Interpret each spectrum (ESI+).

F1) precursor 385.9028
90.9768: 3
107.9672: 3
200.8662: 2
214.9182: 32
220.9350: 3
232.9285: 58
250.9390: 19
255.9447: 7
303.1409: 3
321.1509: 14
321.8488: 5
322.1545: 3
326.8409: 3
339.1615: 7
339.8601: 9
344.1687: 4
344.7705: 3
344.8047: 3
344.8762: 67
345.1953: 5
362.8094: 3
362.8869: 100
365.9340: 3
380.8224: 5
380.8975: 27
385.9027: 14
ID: Reads as inorganic or metal-containing ion. Collision energy 15.

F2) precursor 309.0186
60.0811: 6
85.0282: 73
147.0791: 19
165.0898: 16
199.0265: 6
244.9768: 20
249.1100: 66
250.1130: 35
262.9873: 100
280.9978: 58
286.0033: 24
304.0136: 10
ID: Small ions: 85.0282 C4H5O2+, 60.0811 C3H10N+. Commonly read as 85.0282 (the acylcarnitine marker), though other structures fit. No formula scored well. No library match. Collision energy 15.

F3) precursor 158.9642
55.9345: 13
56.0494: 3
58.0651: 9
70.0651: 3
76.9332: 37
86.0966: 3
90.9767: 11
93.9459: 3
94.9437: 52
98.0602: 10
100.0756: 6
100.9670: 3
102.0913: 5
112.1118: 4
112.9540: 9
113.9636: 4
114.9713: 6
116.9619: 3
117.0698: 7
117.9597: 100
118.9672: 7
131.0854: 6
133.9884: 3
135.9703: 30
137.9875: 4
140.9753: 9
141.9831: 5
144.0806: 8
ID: Reads as inorganic or metal-containing ion. Collision energy 30.

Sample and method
Source given for the study: Homo sapiens
Title: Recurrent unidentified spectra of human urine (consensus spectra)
